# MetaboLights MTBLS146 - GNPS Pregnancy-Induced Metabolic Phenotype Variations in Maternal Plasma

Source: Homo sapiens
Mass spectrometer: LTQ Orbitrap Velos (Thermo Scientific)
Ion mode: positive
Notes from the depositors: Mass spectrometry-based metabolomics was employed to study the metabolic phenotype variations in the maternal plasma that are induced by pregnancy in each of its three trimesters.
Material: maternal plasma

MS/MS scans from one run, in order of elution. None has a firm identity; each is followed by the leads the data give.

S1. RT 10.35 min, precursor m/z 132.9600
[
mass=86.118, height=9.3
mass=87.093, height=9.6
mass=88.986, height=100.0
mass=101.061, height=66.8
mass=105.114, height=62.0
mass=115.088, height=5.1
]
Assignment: Reads as inorganic or metal-containing ion. This scan alone may not settle the call.

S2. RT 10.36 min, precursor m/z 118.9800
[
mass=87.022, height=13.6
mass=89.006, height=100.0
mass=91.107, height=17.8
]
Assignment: Reads as inorganic or metal-containing ion. This scan alone may not settle the call.

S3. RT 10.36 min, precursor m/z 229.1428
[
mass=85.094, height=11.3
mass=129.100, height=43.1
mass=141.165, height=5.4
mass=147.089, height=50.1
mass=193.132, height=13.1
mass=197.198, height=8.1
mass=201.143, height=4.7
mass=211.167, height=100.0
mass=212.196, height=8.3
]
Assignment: Tentative composition C12H21O4+. This scan alone may not settle the call. Some main peaks are unassigned, so the spectrum may be mixed.

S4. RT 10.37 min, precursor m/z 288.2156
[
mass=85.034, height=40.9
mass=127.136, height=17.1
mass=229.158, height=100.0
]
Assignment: Tentative composition C15H30NO4+. This scan alone may not settle the call. Some main peaks are unassigned, so the spectrum may be mixed.

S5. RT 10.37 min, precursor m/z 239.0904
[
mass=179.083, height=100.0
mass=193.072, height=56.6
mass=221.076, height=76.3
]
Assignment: Tentative composition C12H15O5+. This scan alone may not settle the call. Some main peaks are unassigned, so the spectrum may be mixed.

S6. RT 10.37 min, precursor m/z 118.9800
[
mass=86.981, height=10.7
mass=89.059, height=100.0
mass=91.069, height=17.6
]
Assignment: Reads as inorganic or metal-containing ion. This scan alone may not settle the call.

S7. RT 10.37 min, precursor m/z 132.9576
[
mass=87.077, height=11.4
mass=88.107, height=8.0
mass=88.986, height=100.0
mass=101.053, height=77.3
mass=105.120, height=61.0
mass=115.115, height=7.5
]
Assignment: Reads as inorganic or metal-containing ion. This scan alone may not settle the call.

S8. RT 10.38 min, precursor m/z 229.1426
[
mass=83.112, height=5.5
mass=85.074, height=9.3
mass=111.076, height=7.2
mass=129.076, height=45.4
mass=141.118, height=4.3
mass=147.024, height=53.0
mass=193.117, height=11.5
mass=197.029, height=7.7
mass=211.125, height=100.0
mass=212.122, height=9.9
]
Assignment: Tentative composition C12H21O4+. This scan alone may not settle the call. Some main peaks are unassigned, so the spectrum may be mixed.

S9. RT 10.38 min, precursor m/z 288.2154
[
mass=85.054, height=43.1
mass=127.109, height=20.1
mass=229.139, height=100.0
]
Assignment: Ion formula C15H30NO4+; adduct and structure open. This scan alone may not settle the call. Some main peaks are unassigned, so the spectrum may be mixed.

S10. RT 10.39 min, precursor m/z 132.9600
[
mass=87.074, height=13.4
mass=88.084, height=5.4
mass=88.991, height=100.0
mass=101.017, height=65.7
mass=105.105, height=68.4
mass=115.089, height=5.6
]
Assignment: Reads as inorganic or metal-containing ion. This scan alone may not settle the call.

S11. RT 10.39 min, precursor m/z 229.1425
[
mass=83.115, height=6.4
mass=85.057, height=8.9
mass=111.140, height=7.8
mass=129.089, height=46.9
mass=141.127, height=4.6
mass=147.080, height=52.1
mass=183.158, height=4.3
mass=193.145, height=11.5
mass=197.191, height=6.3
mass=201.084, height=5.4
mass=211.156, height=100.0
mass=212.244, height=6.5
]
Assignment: Tentative composition C12H21O4+. This scan alone may not settle the call. Some main peaks are unassigned, so the spectrum may be mixed.

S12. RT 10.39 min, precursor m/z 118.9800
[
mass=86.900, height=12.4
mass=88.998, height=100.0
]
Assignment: Reads as inorganic or metal-containing ion. This scan alone may not settle the call.

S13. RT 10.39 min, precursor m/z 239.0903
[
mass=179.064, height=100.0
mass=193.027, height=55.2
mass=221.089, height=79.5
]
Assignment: Tentative composition C12H15O5+. This scan alone may not settle the call. Some main peaks are unassigned, so the spectrum may be mixed.

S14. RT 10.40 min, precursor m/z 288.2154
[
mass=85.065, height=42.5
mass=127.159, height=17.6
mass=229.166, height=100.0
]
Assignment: Tentative composition C15H30NO4+. This scan alone may not settle the call.
Peak assignments: 85.065 = C5H9O+

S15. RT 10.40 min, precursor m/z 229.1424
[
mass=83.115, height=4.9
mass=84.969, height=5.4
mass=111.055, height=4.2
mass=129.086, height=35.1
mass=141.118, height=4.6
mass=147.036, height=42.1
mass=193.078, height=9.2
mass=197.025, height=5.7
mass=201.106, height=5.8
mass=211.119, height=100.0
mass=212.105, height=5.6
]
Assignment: Tentative composition C12H21O4+. This scan alone may not settle the call. Some main peaks are unassigned, so the spectrum may be mixed.

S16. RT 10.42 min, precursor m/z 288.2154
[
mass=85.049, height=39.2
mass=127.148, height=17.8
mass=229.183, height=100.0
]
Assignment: Tentative composition C15H30NO4+. This scan alone may not settle the call. Some main peaks are unassigned, so the spectrum may be mixed.
